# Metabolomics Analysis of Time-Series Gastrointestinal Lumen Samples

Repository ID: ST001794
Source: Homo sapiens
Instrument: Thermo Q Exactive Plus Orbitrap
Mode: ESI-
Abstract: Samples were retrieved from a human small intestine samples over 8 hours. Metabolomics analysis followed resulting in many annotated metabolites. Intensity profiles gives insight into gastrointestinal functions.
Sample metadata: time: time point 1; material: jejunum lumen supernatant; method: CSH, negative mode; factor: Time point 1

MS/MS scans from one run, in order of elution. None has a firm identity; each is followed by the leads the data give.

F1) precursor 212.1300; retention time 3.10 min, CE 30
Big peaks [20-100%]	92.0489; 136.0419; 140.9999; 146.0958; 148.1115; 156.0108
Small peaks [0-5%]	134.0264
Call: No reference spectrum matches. No formula scored well. Neutral losses: CH2O2 + H2O to 148.1115. The spectrum may be mixed.

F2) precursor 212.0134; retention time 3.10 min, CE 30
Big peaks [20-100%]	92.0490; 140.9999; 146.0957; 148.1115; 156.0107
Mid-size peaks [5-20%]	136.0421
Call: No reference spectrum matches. No formula scored well. The spectrum may be mixed.

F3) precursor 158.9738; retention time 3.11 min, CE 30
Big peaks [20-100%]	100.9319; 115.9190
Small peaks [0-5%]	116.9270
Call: Reads as inorganic or metal-containing ion. (p = 0.80)

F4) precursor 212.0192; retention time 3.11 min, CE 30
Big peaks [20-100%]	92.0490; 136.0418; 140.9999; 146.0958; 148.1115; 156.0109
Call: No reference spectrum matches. No formula scored well. The spectrum may be mixed.

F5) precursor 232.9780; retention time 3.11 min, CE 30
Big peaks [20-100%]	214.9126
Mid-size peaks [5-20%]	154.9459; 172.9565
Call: Reads as inorganic or metal-containing ion. (p = 0.80) The spectrum may be mixed.

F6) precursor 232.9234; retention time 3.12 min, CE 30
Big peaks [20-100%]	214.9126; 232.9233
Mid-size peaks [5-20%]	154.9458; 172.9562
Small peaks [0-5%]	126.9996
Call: Reads as inorganic or metal-containing ion. (p = 0.80)

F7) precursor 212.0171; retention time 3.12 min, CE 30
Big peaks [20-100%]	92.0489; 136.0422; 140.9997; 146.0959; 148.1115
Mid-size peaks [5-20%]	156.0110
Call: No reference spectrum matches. No formula scored well. The spectrum may be mixed.

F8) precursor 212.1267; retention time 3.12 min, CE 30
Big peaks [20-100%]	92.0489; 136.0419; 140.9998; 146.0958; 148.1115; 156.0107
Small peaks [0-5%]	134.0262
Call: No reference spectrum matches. No formula scored well. The spectrum may be mixed.

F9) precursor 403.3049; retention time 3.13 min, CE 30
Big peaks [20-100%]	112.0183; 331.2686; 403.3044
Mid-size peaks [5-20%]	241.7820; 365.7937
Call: Ion formula probably C22H43O6-. A better scan would help confirm this.

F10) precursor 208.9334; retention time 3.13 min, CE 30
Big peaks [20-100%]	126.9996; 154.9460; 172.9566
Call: Ion formula probably C7H4Cl3O-. A better scan would help confirm this.

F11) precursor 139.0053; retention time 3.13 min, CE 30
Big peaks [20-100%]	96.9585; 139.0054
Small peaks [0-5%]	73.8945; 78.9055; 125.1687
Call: Reads as inorganic or metal-containing ion. (p = 0.65)

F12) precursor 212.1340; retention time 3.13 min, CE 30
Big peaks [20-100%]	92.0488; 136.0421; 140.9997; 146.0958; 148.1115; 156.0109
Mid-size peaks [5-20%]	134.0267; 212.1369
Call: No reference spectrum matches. No formula scored well. The spectrum may be mixed.

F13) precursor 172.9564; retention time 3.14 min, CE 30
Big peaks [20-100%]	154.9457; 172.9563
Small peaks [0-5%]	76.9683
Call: Ion formula probably C7H3Cl2O-. May be an in-source fragment. (p = 0.83)

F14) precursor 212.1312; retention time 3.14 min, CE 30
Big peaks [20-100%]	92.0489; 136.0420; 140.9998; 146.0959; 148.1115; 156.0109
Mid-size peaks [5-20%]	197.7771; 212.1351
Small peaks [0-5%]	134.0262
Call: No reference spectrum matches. No formula scored well. The spectrum may be mixed.

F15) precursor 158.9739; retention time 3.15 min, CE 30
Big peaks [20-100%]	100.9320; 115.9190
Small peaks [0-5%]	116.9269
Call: Reads as inorganic or metal-containing ion. (p = 0.80)

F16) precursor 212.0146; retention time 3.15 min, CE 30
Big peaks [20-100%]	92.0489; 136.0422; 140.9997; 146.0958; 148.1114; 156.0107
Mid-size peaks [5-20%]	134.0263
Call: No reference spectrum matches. No formula scored well. The spectrum may be mixed.

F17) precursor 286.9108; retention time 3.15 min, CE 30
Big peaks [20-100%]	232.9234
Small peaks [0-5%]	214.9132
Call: Reads as inorganic or metal-containing ion. A better scan would help confirm this. (p = 0.77)

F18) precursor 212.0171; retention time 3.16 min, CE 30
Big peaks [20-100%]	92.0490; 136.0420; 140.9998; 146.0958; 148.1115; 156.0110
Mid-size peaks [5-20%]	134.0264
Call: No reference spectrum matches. No formula scored well. The spectrum may be mixed.

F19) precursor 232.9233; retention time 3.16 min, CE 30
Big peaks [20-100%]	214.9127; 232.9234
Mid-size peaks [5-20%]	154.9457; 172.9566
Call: Reads as inorganic or metal-containing ion. A better scan would help confirm this. (p = 0.78)

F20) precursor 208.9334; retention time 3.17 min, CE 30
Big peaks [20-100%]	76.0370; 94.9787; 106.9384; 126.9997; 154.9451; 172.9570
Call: Ion formula probably C7H4Cl3O-. A better scan would help confirm this.

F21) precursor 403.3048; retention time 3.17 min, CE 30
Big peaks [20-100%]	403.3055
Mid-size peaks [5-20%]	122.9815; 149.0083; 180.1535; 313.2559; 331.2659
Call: Ion formula probably C22H43O6-. A better scan would help confirm this.

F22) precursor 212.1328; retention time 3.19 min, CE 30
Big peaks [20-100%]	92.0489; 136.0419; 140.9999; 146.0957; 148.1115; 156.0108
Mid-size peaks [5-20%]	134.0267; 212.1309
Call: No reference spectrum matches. No formula scored well. The spectrum may be mixed.

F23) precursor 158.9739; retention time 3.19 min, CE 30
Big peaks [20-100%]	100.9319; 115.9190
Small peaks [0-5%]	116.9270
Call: Reads as inorganic or metal-containing ion. (p = 0.80)

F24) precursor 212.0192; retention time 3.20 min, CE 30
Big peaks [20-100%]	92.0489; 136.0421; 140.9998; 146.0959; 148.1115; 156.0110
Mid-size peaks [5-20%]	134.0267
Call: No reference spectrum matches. No formula scored well. The spectrum may be mixed.

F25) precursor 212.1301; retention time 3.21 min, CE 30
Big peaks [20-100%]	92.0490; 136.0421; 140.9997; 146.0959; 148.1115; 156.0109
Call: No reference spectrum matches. No formula scored well. Neutral losses: CH2O2 + H2O to 148.1115. The spectrum may be mixed.

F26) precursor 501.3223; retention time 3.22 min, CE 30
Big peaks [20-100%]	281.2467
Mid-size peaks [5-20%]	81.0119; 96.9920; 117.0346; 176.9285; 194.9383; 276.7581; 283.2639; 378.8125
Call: Ion formula probably C30H45O6-. A better scan would help confirm this. (p = 0.82).
Annotated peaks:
96.9920 C4HO3-
117.0346 C8H5O-
281.2467 C18H33O2-

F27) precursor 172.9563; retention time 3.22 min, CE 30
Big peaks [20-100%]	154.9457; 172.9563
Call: Ion formula probably C7H3Cl2O-. May be an in-source fragment. (p = 0.83)

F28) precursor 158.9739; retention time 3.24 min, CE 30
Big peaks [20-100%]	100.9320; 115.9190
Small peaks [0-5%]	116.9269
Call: Reads as inorganic or metal-containing ion. (p = 0.80)

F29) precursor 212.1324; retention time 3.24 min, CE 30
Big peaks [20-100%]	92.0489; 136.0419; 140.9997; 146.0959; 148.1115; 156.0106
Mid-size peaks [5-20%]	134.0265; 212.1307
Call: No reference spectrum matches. No formula scored well. The spectrum may be mixed.
